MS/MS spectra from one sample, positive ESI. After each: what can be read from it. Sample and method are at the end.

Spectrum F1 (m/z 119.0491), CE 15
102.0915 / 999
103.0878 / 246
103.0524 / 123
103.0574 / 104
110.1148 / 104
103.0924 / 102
Tentative composition C8H7O+. Possibly formed in the source. Some main peaks are unassigned, so the spectrum may be mixed. Retention time: 8.3 min.

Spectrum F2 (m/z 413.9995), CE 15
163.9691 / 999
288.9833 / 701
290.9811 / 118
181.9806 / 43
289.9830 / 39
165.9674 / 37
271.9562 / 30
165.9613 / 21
Reads as inorganic or metal-containing ion. (p = 0.80). Retention time: 8.4 min.

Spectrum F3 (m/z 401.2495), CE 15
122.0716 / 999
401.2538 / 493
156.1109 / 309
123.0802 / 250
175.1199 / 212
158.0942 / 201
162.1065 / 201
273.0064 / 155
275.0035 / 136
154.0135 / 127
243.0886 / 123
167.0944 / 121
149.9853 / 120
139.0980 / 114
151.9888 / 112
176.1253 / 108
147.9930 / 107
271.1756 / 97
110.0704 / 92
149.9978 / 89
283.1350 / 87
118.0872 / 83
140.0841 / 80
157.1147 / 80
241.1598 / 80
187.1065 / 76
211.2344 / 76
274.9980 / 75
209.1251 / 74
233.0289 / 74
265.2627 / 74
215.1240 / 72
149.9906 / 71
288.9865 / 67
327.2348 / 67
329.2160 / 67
Fragments with one fitting formula: 154.0135 C6H4NO4+, 139.0980 C6H11N4+, 123.0802 C8H11O+. Retention time: 8.4 min.

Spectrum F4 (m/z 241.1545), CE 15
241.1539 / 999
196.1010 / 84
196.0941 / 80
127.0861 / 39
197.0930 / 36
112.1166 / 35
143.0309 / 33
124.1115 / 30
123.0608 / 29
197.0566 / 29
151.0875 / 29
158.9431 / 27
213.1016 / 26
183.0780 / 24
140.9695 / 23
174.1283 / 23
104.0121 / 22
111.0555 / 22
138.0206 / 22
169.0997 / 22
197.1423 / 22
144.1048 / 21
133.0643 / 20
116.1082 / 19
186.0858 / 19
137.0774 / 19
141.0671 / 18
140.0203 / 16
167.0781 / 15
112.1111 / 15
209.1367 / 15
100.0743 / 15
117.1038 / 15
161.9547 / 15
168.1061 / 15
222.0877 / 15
Fragments with one fitting formula: 174.1283 C12H16N+, 124.1115 C8H14N+, 111.0555 C5H7N2O+. Retention time: 8.4 min.

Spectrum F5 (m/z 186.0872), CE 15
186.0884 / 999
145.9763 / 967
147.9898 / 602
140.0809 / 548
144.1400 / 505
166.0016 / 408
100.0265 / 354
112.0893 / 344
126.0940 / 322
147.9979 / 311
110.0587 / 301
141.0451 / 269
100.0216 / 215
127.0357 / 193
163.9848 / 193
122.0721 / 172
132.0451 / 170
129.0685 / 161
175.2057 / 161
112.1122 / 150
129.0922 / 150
Unassigned. The spectrum may be mixed. Retention time: 8.4 min.

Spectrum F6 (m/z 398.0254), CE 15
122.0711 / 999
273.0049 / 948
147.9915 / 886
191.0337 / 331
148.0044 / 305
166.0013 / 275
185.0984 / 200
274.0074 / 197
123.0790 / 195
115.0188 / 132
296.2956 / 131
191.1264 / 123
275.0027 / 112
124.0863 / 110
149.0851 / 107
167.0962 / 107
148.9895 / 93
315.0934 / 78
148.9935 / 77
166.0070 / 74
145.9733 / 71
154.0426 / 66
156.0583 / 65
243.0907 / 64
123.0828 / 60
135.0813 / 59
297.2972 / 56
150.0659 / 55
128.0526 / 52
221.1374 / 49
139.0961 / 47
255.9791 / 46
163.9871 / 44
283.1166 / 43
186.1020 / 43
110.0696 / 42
Fragments with one fitting formula: 124.0863 C6H10N3+, 122.0711 C6H8N3+. Candidate ion formulas, none certain: C15H13FN3O5S2+ (81% of fragment height). Retention time: 8.5 min.

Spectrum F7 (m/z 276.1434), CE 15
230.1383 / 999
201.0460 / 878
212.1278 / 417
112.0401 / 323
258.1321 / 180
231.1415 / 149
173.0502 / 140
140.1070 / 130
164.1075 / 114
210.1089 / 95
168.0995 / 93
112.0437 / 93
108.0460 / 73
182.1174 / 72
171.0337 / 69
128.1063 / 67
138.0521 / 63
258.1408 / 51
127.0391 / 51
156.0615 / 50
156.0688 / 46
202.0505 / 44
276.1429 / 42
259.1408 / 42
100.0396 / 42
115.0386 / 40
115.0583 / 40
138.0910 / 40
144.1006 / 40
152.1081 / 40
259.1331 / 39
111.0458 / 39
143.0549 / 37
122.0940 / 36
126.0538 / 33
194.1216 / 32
Tentative composition C12H22NO6+. This scan alone may not settle the call. (p = 0.85). Retention time: 8.5 min.
Assigned peaks: 100.0396 C4H6NO2+ | 112.0401 C5H6NO2+ | 115.0386 C5H7O3+ | 127.0391 C6H7O3+ | 128.1063 C7H14NO+ | 138.0910 C8H12NO+ | 140.1070 C8H14NO+ | 164.1075 C10H14NO+ | 182.1174 C10H16NO2+ (loss of C2H6O4) | 212.1278 C11H18NO3+ (loss of CH2O2 + H2O) | 230.1383 C11H20NO4+ (loss of CH2O2) | 276.1429 precursor

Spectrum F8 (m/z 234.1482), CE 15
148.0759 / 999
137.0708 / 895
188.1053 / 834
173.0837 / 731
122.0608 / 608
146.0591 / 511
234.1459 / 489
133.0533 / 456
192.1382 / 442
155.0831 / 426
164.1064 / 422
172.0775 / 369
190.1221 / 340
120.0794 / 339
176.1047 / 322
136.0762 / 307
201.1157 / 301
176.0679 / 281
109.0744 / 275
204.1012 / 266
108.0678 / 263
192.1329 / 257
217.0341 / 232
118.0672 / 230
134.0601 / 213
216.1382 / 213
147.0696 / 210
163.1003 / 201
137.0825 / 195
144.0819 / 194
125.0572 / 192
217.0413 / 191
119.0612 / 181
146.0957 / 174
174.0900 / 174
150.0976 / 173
Ion formula C14H20NO2+; adduct and structure open. This scan alone may not settle the call. Retention time: 8.6 min.

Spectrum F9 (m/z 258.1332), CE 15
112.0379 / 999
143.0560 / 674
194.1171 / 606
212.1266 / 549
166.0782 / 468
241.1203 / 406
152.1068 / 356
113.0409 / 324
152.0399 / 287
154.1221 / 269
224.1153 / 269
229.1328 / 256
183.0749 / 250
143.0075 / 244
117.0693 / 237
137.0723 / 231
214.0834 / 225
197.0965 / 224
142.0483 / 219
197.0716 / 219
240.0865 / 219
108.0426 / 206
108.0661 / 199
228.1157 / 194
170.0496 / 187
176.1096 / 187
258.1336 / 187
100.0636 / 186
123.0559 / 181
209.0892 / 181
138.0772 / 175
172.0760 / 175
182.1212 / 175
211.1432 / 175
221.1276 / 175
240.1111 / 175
Tentative composition C12H20NO5+. Another ion of the same compound would help confirm this. Some main peaks are unassigned, so the spectrum may be mixed. Retention time: 8.6 min.

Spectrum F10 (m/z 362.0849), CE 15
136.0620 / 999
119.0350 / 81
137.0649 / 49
Ion C11H17N5O7P+, likely [M+H]+ of C11H16N5O7P; structure open. (p = 0.74). Retention time: 8.6 min.
Ranked candidates for C11H16N5O7P [M+H]+: COP(=O)(O)OCC1OC(n2cnc3c(N)ncnc32)C(O)C1O 7% | 2'-O-methyladenosine 5'-monophosphate, COC1C(O)C(COP(=O)(O)O)OC1n1cnc2c(N)ncnc21 6% | Nc1ncnc2c1ncn2C1OC(C(O)CP(=O)(O)O)C(O)C1O 3% | something else 84%
Assigned peaks: 119.0350 C5H3N4+ | 136.0620 C5H6N5+

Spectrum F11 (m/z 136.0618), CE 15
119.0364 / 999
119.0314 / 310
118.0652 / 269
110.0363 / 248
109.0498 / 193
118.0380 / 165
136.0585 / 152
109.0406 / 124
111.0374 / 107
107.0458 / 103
Ion formula C5H6N5+; adduct and structure open. This scan alone may not settle the call. Retention time: 8.6 min.

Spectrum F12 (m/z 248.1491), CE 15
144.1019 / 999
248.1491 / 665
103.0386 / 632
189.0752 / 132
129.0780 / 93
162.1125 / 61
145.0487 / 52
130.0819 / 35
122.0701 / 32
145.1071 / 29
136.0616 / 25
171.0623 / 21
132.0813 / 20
Ion C11H22NO5+, likely [M+H]+ of C11H21NO5; structure open. (p = 0.76). Retention time: 8.7 min.
Assigned peaks: 103.0386 C4H7O3+ | 144.1019 C7H14NO2+ | 145.0487 C6H9O4+ | 162.1125 C7H16NO3+ (loss of C4H6O2) | 189.0752 C8H13O5+ (loss of C3H9N) | 248.1491 precursor

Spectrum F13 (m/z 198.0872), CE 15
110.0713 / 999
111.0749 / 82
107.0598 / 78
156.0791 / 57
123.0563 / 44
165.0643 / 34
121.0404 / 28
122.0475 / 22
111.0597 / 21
Likely N-Acetylhistidine, CC(=O)NC(Cc1cnc[nH]1)C(=O)O (C8H11N3O3, [M+H]+). Likely class: Carboxylic acids and derivatives. (p = 0.85). Retention time: 8.7 min.
Ranked candidates for C8H11N3O3 [M+H]+: N-Acetylhistidine, CC(=O)NC(Cc1cnc[nH]1)C(=O)O 85% | something else 15%
Assigned peaks: 107.0598 C6H7N2+ (loss of C2H5NO3) | 110.0713 C5H8N3+ histidine immonium | 123.0563 C6H7N2O+ (loss of C2H5NO2)

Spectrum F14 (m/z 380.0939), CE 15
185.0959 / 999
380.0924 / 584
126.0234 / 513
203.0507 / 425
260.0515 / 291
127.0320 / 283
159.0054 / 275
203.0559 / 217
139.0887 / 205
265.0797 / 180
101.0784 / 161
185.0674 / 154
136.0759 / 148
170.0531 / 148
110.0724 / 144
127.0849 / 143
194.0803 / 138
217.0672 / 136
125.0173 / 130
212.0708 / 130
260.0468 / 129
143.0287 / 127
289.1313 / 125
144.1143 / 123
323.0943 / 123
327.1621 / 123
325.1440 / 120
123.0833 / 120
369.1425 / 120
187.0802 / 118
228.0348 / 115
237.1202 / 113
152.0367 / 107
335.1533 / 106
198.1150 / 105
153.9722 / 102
Fragments with one fitting formula: 136.0759 C8H10NO+. Retention time: 8.7 min.

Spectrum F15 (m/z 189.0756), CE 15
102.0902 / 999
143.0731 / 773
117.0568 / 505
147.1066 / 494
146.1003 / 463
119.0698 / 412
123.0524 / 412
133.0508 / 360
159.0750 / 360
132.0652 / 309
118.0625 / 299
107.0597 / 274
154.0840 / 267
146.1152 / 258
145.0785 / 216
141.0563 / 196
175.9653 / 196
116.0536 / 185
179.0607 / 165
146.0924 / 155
Fragments with one fitting formula: 133.0508 C6H5N4+, 132.0652 C5H10NO3+, 119.0698 C5H11O3+. Retention time: 8.8 min.

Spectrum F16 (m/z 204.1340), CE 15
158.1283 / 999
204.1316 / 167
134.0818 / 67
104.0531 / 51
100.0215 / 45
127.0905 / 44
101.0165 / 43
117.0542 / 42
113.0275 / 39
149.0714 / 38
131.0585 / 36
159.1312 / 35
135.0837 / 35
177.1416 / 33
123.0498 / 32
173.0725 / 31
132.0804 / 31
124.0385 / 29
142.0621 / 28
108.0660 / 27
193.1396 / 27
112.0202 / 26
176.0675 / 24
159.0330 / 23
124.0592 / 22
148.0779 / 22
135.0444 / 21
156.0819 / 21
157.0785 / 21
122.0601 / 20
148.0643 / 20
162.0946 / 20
Ion C8H18N3O3+, likely [M+H]+ of C8H17N3O3; structure open. This scan alone may not settle the call. (p = 0.77). Retention time: 8.8 min.
Ranked candidates for C8H17N3O3 [M+H]+: CN=C(NC)NCCCC(O)C(=O)O (in silico) 13% | something else 87%
Assigned peaks: 117.0542 C5H9O3+ (loss of C3H9N3) | 134.0818 C5H12NO3+ (loss of C3H6N2) | 158.1283 C7H16N3O+ (loss of CH2O2)

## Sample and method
Instrument: Waters SYNAPT G2-S
